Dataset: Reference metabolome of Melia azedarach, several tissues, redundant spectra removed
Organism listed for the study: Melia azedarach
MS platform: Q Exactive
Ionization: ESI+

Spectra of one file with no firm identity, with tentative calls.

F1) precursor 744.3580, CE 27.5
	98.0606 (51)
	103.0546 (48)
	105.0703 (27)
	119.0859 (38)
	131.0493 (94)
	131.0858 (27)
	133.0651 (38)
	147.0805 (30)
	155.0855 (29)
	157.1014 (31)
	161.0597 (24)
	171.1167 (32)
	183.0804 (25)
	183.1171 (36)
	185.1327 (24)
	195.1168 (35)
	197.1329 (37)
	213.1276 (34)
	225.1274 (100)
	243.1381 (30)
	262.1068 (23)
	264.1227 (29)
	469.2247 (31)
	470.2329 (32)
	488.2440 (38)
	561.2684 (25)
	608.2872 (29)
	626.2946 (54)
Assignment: Tentative formulas, best first: C39H54NO13+ (91% of fragment height). Small ions: 157.1014 C12H13+, 155.0855 C12H11+, 131.0858 C10H11+, 119.0859 C9H11+, 105.0703 C8H9+, 103.0546 C8H7+, 98.0606 C5H8NO+.

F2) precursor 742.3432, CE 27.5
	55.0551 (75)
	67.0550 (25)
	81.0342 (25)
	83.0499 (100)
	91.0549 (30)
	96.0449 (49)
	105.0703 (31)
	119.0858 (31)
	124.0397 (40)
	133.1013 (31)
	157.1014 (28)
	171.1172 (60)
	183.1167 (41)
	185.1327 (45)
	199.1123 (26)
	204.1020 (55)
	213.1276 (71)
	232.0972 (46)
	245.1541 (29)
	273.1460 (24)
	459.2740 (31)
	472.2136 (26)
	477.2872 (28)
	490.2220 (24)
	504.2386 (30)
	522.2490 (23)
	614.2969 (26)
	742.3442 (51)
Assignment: Best ion formula, uncertain: C39H52NO13+.
Peak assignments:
  55.0551 C4H7+
  67.0550 C5H7+
  81.0342 C5H5O+
  83.0499 C5H7O+
  91.0549 C7H7+
  96.0449 C5H6NO+
  105.0703 C8H9+
  119.0858 C9H11+
  124.0397 C6H6NO2+
  133.1013 C10H13+
  157.1014 C12H13+
  171.1172 C13H15+
  183.1167 C14H15+
  185.1327 C14H17+
  199.1123 C14H15O+
  204.1020 C12H14NO2+
  213.1276 C15H17O+
  232.0972 C13H14NO3+
  245.1541 C16H21O2+
  459.2740 C27H39O6+
  472.2136 C29H30NO5+
  477.2872 C27H41O7+
  490.2220 C26H34O9+•
  504.2386 C30H34NO6+
  522.2490 C30H36NO7+
  614.2969 C33H44NO10+
  742.3442 C39H52NO13+ (precursor)

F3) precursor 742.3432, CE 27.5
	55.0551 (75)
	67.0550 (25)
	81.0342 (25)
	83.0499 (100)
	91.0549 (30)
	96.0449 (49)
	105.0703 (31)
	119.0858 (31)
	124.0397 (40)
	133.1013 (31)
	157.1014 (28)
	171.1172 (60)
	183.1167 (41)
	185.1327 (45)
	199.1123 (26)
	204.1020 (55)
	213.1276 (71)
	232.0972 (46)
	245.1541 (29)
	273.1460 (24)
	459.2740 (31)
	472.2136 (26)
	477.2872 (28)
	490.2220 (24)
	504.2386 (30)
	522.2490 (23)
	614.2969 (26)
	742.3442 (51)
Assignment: Best ion formula, uncertain: C39H52NO13+.
Peak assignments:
  55.0551 C4H7+
  67.0550 C5H7+
  81.0342 C5H5O+
  83.0499 C5H7O+
  91.0549 C7H7+
  96.0449 C5H6NO+
  105.0703 C8H9+
  119.0858 C9H11+
  124.0397 C6H6NO2+
  133.1013 C10H13+
  157.1014 C12H13+
  171.1172 C13H15+
  183.1167 C14H15+
  185.1327 C14H17+
  199.1123 C14H15O+
  204.1020 C12H14NO2+
  213.1276 C15H17O+
  232.0972 C13H14NO3+
  245.1541 C16H21O2+
  459.2740 C27H39O6+
  472.2136 C29H30NO5+
  477.2872 C27H41O7+
  490.2220 C26H34O9+•
  504.2386 C30H34NO6+
  522.2490 C30H36NO7+
  614.2969 C33H44NO10+
  742.3442 C39H52NO13+ (precursor)

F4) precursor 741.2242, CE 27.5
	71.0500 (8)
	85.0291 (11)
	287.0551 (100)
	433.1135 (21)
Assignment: [M+H]+ of C33H40O19; a weak lead is CC1OC(Oc2c(-c3ccc(O)cc3)oc3cc(OC4OC(CO)C(O)C(O)C4OC4OC(C)C(O)C(O)C4O)cc(O)c3c2=O)C(O)C(O)C1O or something close to it. Likely class: Flavonoids.
Possible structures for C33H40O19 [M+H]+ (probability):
  Kaempferol-3-Glucoside-2''-Rhamnoside-7-Rhamnoside, CC1OC(Oc2cc(O)c3c(=O)c(OC4OC(CO)C(O)C(O)C4OC4OC(C)C(O)C(O)C4O)c(-c4ccc(O)cc4)oc3c2)C(O)C(O)C1O, p=0.16
  CC1OC(Oc2cc(O)c3c(=O)c(OC4OC(C)C(O)C(O)C4OC4OC(CO)C(O)C(O)C4O)c(-c4ccc(O)cc4)oc3c2)C(O)C(O)C1O, p=0.10
  CC1OC(Oc2c(-c3ccc(O)cc3)oc3cc(OC4OC(CO)C(O)C(O)C4OC4OC(C)C(O)C(O)C4O)cc(O)c3c2=O)C(O)C(O)C1O, p=0.09
  CC1OC(Oc2cc(O)c3c(=O)c(OC4OC(C)C(OC5OC(CO)C(O)C(O)C5O)C(O)C4O)c(-c4ccc(O)cc4)oc3c2)C(O)C(O)C1O, p=0.08
  none of these, p=0.57
Peak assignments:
  71.0500 C4H7O+
  85.0291 C4H5O2+
  287.0551 C15H11O6+
  433.1135 C21H21O10+

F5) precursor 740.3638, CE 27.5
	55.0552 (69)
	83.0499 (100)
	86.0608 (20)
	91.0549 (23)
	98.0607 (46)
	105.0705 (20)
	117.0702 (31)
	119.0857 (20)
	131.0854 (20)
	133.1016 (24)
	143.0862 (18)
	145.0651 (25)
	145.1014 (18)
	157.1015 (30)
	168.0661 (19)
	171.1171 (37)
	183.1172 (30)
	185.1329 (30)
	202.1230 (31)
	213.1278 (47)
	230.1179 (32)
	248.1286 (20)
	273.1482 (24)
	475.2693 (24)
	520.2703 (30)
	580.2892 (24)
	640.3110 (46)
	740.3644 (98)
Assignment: Small ions: 171.1171 C13H15+, 168.0661 C8H10NO3+, 157.1015 C12H13+, 145.1014 C11H13+, 143.0862 C11H11+, 133.1016 C10H13+, 131.0854 C10H11+, 119.0857 C9H11+, 117.0702 C9H9+, 105.0705 C8H9+, 98.0607 C5H8NO+, 91.0549 C7H7+, 86.0608 C4H8NO+, 83.0499 C5H7O+. Possible markers: 91.0549 (benzyl or tropylium).

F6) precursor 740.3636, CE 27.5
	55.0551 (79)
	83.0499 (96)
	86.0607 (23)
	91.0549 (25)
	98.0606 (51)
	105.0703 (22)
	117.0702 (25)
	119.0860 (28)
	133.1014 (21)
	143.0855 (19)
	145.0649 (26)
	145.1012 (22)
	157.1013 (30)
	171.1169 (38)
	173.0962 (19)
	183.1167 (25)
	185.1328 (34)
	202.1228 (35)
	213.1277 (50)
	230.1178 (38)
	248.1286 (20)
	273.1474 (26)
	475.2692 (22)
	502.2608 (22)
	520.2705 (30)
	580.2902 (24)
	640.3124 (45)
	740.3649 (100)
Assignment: Small ions: 171.1169 C13H15+, 157.1013 C12H13+, 145.1012 C11H13+, 143.0855 C11H11+, 133.1014 C10H13+, 119.0860 C9H11+, 117.0702 C9H9+, 105.0703 C8H9+, 98.0606 C5H8NO+, 91.0549 C7H7+, 86.0607 C4H8NO+, 83.0499 C5H7O+. Possible markers: 91.0549 (benzyl or tropylium).

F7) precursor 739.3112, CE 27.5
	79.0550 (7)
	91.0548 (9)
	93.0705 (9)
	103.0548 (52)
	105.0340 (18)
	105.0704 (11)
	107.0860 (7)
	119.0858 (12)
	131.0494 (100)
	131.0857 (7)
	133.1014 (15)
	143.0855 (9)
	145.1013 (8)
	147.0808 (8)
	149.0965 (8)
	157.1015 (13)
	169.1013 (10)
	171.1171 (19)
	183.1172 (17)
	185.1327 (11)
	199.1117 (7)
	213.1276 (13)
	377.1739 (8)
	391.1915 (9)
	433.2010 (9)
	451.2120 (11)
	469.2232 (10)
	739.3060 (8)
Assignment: Tentative formulas, best first: C43H47O11+ (100% of fragment height). Top candidate: [M+H]+ of C43H46O11. Assuming C43H47O11+: assigned ions: 469.2232 C27H33O7+, 451.2120 C27H31O6+, 433.2010 C27H29O5+, 391.1915 C25H27O4+, 213.1276 C15H17O+, 199.1117 C14H15O+, 185.1327 C14H17+, 183.1172 C14H15+, 171.1171 C13H15+, 169.1013 C13H13+, 157.1015 C12H13+, 149.0965 C10H13O+, 147.0808 C10H11O+, 145.1013 C11H13+, 143.0855 C11H11+, 133.1014 C10H13+, 131.0857 C10H11+, 131.0494 C9H7O+, 119.0858 C9H11+, 107.0860 C8H11+, 105.0704 C8H9+, 105.0340 C7H5O+, 103.0548 C8H7+, 93.0705 C7H9+, 91.0548 C7H7+, 79.0550 C6H7+.

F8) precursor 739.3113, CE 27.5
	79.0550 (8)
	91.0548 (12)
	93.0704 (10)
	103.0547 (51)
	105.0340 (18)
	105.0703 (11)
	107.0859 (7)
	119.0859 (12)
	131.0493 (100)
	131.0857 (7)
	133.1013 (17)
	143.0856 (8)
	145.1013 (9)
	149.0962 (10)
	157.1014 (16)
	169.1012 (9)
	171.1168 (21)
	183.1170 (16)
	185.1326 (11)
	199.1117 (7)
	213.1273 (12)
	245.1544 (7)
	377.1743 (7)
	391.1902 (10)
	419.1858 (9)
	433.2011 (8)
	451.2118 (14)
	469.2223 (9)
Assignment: Tentative formulas, best first: C43H47O11+ (100% of fragment height). Top candidate: [M+H]+ of C43H46O11. Assuming C43H47O11+: fragment formulas: 469.2223 C27H33O7+, 451.2118 C27H31O6+, 433.2011 C27H29O5+, 419.1858 C26H27O5+, 391.1902 C25H27O4+, 245.1544 C16H21O2+, 213.1273 C15H17O+, 199.1117 C14H15O+, 185.1326 C14H17+, 183.1170 C14H15+, 171.1168 C13H15+, 169.1012 C13H13+, 157.1014 C12H13+, 149.0962 C10H13O+, 145.1013 C11H13+, 143.0856 C11H11+, 133.1013 C10H13+, 131.0857 C10H11+, 131.0493 C9H7O+, 119.0859 C9H11+, 107.0859 C8H11+, 105.0703 C8H9+, 105.0340 C7H5O+, 103.0547 C8H7+, 93.0704 C7H9+, 91.0548 C7H7+, 79.0550 C6H7+.
